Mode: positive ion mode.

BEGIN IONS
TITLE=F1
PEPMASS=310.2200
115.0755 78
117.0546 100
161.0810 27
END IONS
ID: Formula: undetermined. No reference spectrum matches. RT = 383 s

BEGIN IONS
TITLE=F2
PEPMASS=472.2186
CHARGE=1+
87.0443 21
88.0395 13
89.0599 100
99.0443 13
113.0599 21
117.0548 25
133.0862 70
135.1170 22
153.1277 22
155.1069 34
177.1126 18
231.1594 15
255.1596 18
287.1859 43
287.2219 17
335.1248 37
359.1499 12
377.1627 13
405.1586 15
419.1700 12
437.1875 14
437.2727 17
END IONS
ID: Ion C22H34NO10+, likely [M+NH4]+ of C22H30O10; structure open. This scan alone may not settle the call. Estimated probability 0.90. RT = 372 s.
Peak assignments: m/z 419.1700 C22H27O8+ (loss of 2 H2O + NH3) | m/z 359.1499 C20H23O6+ | m/z 287.2219 C16H31O4+ | m/z 287.1859 C15H27O5+ | m/z 255.1596 C14H23O4+ | m/z 231.1594 C12H23O4+ | m/z 177.1126 C8H17O4+ | m/z 155.1069 C9H15O2+ | m/z 153.1277 C10H17O+ | m/z 135.1170 C10H15+ | m/z 133.0862 C6H13O3+ | m/z 117.0548 C5H9O3+ | m/z 113.0599 C6H9O2+ | m/z 99.0443 C5H7O2+ | m/z 89.0599 C4H9O2+ | m/z 87.0443 C4H7O2+

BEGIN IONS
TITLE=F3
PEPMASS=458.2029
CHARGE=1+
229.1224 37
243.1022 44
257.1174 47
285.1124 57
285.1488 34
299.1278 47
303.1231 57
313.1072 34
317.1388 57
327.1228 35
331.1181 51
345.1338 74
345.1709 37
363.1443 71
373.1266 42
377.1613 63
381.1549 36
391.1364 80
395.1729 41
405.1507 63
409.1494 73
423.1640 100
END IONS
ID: Ion C21H32NO10+, likely [M+NH4]+ of C21H28O10; structure open. Estimated probability 0.94. RT = 375 s.
Peak assignments: m/z 409.1494 C20H25O9+ (loss of CH7NO) | m/z 381.1549 C19H25O8+ (loss of C2H7NO2) | m/z 377.1613 C20H25O7+ (loss of CH7NO3) | m/z 363.1443 C19H23O7+ (loss of C2H9NO3) | m/z 345.1709 C20H25O5+ | m/z 345.1338 C19H21O6+ | m/z 331.1181 C18H19O6+ | m/z 327.1228 C19H19O5+ | m/z 317.1388 C18H21O5+ | m/z 313.1072 C18H17O5+ | m/z 299.1278 C18H19O4+ | m/z 285.1488 C18H21O3+ | m/z 243.1022 C15H15O3+ | m/z 229.1224 C15H17O2+

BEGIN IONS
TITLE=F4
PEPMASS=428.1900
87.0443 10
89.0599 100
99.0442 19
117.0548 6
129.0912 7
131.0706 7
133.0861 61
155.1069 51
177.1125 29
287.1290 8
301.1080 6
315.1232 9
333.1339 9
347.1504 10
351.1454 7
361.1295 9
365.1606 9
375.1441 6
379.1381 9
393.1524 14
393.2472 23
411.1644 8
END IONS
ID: Neutral losses: H2O + NH3 to 393.1524. Fragments with one fitting formula: 155.1069 C9H15O2+, 133.0861 C6H13O3+, 131.0706 C6H11O3+, 129.0912 C7H13O2+, 117.0548 C5H9O3+, 99.0442 C5H7O2+, 89.0599 C4H9O2+, 87.0443 C4H7O2+. Formula: undetermined. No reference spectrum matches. RT = 363 s

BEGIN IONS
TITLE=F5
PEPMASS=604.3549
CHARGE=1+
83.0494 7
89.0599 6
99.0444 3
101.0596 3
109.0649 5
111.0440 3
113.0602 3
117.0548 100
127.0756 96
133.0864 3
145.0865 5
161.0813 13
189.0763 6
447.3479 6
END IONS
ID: Ion C26H54NO14+, likely [M+NH4]+ of C26H50O14; structure open. This scan alone may not settle the call. Estimated probability 0.88. RT = 379 s.
Peak assignments: m/z 189.0763 C8H13O5+ | m/z 161.0813 C7H13O4+ | m/z 145.0865 C7H13O3+ | m/z 127.0756 C7H11O2+ | m/z 117.0548 C5H9O3+ | m/z 109.0649 C7H9O+ | m/z 89.0599 C4H9O2+ | m/z 83.0494 C5H7O+
Possible structures for C26H50O14 [M+NH4]+ (probability): 11% COC(=O)CCOCCOCCOCCOCCOCCOCCOCCOCCOCCOCCC(=O)OC | 8% CCOC(=O)CCOCCOCCOCCOCCOCCOCCOCCOCCOCCOCC(=O)OC | 3% COC(=O)COCCOCCOCCOCCOCCOCCOCCOCCOCCOCCOCC1CO1 (in silico) | 78% not listed

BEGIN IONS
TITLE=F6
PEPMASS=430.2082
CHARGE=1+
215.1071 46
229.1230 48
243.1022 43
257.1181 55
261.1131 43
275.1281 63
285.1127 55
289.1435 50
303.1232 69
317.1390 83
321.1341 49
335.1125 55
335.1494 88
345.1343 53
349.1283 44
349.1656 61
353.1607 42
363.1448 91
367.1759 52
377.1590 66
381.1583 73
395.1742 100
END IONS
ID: Ion C20H32NO9+, likely [M+NH4]+ of C20H28O9; structure open. Estimated probability 0.96. RT = 377 s.
Peak assignments: m/z 377.1590 C20H25O7+ (loss of 2 H2O + NH3) | m/z 367.1759 C19H27O7+ (loss of CH5NO2) | m/z 363.1448 C19H23O7+ (loss of CH9NO2) | m/z 353.1607 C18H25O7+ (loss of C2H7NO2) | m/z 349.1656 C19H25O6+ (loss of CH7NO3) | m/z 349.1283 C18H21O7+ (loss of C2H11NO2) | m/z 345.1343 C19H21O6+ (loss of CH11NO3) | m/z 335.1494 C18H23O6+ (loss of C2H9NO3) | m/z 335.1125 C17H19O7+ (loss of C3H13NO2) | m/z 321.1341 C17H21O6+ | m/z 317.1390 C18H21O5+ | m/z 303.1232 C17H19O5+ | m/z 289.1435 C17H21O4+ | m/z 285.1127 C17H17O4+ | m/z 229.1230 C15H17O2+ | m/z 215.1071 C14H15O2+

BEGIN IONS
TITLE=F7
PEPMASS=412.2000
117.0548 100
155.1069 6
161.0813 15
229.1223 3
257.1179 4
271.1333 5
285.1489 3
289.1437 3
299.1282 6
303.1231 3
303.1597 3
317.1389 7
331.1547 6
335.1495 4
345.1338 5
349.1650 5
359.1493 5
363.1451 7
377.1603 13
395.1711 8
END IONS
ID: Fragments with one fitting formula: 161.0813 C7H13O4+, 155.1069 C9H15O2+, 117.0548 C5H9O3+. Formula candidates: C20H31ClN3O4+ (score 0.12, explains 68%). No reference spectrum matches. RT = 389 s

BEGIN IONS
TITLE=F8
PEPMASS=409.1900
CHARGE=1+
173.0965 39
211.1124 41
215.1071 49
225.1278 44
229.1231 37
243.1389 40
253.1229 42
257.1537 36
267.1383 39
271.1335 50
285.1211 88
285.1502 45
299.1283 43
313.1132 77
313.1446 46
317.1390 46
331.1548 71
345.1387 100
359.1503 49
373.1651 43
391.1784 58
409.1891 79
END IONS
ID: Reads as calcium adduct ion (CaC17H36NO5Cl+). Estimated probability 0.70. RT = 387 s

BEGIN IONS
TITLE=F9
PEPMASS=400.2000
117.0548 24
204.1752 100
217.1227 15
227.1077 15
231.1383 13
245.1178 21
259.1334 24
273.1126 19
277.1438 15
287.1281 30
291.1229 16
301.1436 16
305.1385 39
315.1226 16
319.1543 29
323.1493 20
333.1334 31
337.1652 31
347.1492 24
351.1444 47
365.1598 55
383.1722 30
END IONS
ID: Neutral losses: NH3 to 383.1722. Fragments with one fitting formula: 117.0548 C5H9O3+. Formula: undetermined. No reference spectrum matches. RT = 386 s

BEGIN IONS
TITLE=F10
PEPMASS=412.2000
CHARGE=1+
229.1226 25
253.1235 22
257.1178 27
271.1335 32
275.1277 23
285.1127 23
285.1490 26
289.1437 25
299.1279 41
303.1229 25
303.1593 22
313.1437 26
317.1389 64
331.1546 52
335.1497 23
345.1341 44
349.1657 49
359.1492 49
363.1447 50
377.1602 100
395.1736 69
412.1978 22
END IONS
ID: Neutral losses: NH3 to 395.1736. Formula: undetermined. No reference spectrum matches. RT = 367 s

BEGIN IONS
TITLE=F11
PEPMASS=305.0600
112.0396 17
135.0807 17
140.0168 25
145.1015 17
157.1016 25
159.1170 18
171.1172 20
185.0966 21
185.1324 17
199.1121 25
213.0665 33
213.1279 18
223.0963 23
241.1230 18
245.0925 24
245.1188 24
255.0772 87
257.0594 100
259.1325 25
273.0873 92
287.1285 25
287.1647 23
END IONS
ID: Fragments with one fitting formula: 157.1016 C12H13+, 135.0807 C9H11O+, 112.0396 C5H6NO2+. Formula candidates: C14H13N2O4S+ (score 0.13, explains 57%). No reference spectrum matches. RT = 362 s

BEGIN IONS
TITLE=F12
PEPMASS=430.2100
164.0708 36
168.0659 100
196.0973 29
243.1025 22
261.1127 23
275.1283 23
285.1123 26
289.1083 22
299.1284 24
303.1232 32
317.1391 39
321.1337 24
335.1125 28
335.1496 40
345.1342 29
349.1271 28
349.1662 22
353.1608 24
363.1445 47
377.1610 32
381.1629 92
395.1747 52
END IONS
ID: Reads as calcium adduct ion (CaC17H37NO7Na+). Estimated probability 0.57. RT = 364 s

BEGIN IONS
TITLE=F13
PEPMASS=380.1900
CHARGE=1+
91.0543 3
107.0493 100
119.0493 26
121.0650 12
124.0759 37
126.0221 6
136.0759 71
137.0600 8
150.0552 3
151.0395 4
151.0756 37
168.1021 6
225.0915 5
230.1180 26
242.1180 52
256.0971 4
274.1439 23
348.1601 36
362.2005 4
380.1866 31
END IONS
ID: Formula candidates: C20H30NO4S+ (score 0.58, explains 83%). If right, neutral C20H29NO4S, [M+H]+. If C20H30NO4S+: fragment formulas: 274.1439 C16H20NO3+, 242.1180 C15H16NO2+, 230.1180 C14H16NO2+, 168.1021 C9H14NO2+, 151.0756 C9H11O2+, 137.0600 C8H9O2+, 136.0759 C8H10NO+, 126.0221 C2H8NO3S+, 124.0759 C7H10NO+, 121.0650 C8H9O+, 119.0493 C8H7O+, 107.0493 C7H7O+. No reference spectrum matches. RT = 374 s

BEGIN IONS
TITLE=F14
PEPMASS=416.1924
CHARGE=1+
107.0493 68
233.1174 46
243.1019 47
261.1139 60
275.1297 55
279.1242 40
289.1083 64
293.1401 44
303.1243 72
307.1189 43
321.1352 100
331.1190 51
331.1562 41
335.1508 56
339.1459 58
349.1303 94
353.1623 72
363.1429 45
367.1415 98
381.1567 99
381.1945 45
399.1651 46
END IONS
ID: Ion formula C19H30NO9+; adduct and structure open. RT = 379 s

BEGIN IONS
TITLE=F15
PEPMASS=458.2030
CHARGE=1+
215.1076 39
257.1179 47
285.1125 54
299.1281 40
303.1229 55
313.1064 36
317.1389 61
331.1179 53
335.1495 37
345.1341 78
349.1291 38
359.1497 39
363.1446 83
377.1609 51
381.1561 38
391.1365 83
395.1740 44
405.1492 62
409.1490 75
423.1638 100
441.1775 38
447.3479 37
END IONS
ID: Ion C21H32NO10+, likely [M+NH4]+ of C21H28O10; structure open. Estimated probability 0.95. RT = 367 s.
Peak assignments: m/z 441.1775 C21H29O10+ (loss of NH3) | m/z 409.1490 C20H25O9+ (loss of CH7NO) | m/z 381.1561 C19H25O8+ (loss of C2H7NO2) | m/z 377.1609 C20H25O7+ (loss of CH7NO3) | m/z 363.1446 C19H23O7+ (loss of C2H9NO3) | m/z 359.1497 C20H23O6+ (loss of CH9NO4) | m/z 349.1291 C18H21O7+ | m/z 345.1341 C19H21O6+ | m/z 335.1495 C18H23O6+ | m/z 331.1179 C18H19O6+ | m/z 317.1389 C18H21O5+ | m/z 299.1281 C18H19O4+ | m/z 215.1076 C14H15O2+

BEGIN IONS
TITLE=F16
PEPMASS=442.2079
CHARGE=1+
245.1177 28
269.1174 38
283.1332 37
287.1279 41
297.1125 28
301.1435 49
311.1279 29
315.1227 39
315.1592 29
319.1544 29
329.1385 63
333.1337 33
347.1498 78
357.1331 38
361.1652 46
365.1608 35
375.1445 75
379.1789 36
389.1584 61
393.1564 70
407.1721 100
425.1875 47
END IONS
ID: Ion C21H32NO9+, likely [M+NH4]+ of C21H28O9; structure open. Estimated probability 0.99. RT = 381 s.
Peak assignments: m/z 375.1445 C20H23O7+ (loss of CH9NO2) | m/z 365.1608 C19H25O7+ (loss of C2H7NO2) | m/z 361.1652 C20H25O6+ (loss of CH7NO3) | m/z 357.1331 C20H21O6+ (loss of CH11NO3) | m/z 347.1498 C19H23O6+ (loss of C2H9NO3) | m/z 333.1337 C18H21O6+ | m/z 329.1385 C19H21O5+ | m/z 319.1544 C18H23O5+ | m/z 315.1592 C19H23O4+ | m/z 315.1227 C18H19O5+ | m/z 311.1279 C19H19O4+ | m/z 301.1435 C18H21O4+ | m/z 297.1125 C18H17O4+ | m/z 283.1332 C18H19O3+ | m/z 245.1177 C15H17O3+

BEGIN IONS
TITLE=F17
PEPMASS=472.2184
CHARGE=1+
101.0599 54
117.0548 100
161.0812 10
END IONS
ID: Ion C22H34NO10+, likely [M+NH4]+ of C22H30O10; structure open. This scan alone may not settle the call. Estimated probability 0.90. RT = 366 s.
Peak assignments: m/z 161.0812 C7H13O4+ | m/z 117.0548 C5H9O3+ | m/z 101.0599 C5H9O2+

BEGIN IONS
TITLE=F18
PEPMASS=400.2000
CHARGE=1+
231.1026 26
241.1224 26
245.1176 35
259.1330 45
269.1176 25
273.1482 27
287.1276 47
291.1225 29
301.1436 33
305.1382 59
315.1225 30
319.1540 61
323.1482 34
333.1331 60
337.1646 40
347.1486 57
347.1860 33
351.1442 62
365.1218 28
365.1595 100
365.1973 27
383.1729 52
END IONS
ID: Neutral losses: NH3 to 383.1729. Formula: undetermined. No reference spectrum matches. RT = 363 s

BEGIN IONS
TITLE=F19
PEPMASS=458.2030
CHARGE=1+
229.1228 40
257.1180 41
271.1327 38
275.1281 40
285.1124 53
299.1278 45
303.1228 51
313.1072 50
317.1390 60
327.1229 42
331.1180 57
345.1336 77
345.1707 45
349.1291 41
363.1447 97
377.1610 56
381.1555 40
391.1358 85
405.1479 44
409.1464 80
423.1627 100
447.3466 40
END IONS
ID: Ion C21H32NO10+, likely [M+NH4]+ of C21H28O10; structure open. Estimated probability 0.95. RT = 381 s.
Peak assignments: m/z 381.1555 C19H25O8+ (loss of C2H7NO2) | m/z 377.1610 C20H25O7+ (loss of CH7NO3) | m/z 363.1447 C19H23O7+ (loss of C2H9NO3) | m/z 349.1291 C18H21O7+ | m/z 345.1707 C20H25O5+ | m/z 345.1336 C19H21O6+ | m/z 331.1180 C18H19O6+ | m/z 327.1229 C19H19O5+ | m/z 317.1390 C18H21O5+ | m/z 313.1072 C18H17O5+ | m/z 299.1278 C18H19O4+ | m/z 275.1281 C16H19O4+ | m/z 229.1228 C15H17O2+

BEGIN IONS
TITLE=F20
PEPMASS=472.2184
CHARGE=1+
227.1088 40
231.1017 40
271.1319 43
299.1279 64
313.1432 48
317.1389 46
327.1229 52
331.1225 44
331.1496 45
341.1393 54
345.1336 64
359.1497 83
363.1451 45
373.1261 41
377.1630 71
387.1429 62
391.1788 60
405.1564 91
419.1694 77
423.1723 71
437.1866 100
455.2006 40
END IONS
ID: Ion C22H34NO10+, likely [M+NH4]+ of C22H30O10; structure open. RT = 378 s

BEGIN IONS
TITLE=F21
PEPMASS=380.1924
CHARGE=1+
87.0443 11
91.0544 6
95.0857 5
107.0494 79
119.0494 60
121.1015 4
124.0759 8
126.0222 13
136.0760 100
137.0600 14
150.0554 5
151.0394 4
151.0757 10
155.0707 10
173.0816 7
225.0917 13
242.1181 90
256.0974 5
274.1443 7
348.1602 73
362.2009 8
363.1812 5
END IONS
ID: Ion formula C16H30NO9+; adduct and structure open. Likely class: Carboxylic acids and derivatives. This scan alone may not settle the call. Estimated probability 0.97. RT = 373 s.
Peak assignments: m/z 173.0816 C8H13O4+ | m/z 155.0707 C8H11O3+ | m/z 151.0757 C9H11O2+ | m/z 151.0394 C8H7O3+ | m/z 150.0554 C8H8NO2+ | m/z 137.0600 C8H9O2+ | m/z 121.1015 C9H13+ | m/z 119.0494 C8H7O+ | m/z 107.0494 C7H7O+ | m/z 95.0857 C7H11+ | m/z 91.0544 C7H7+ | m/z 87.0443 C4H7O2+

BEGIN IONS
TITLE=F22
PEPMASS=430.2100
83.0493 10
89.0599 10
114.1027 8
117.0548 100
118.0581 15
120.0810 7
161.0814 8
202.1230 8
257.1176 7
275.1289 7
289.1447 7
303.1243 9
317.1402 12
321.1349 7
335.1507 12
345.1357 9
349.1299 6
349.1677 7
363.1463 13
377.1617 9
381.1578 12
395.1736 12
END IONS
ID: Ion C20H32NO9+, likely [M+NH4]+ of C20H28O9; structure open. Estimated probability 0.87. RT = 383 s.
Peak assignments: m/z 349.1299 C18H21O7+ (loss of C2H11NO2) | m/z 289.1447 C17H21O4+ | m/z 202.1230 C13H16NO+ | m/z 161.0814 C7H13O4+ | m/z 117.0548 C5H9O3+ | m/z 89.0599 C4H9O2+ | m/z 83.0493 C5H7O+

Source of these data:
Source given for the study: environmental samples
Acquired on: Q Exactive
Study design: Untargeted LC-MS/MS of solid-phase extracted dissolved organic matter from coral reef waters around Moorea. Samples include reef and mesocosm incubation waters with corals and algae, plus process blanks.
Extract: solid-phase extraction (PPL)
Setting: coral reef, Moorea
Material: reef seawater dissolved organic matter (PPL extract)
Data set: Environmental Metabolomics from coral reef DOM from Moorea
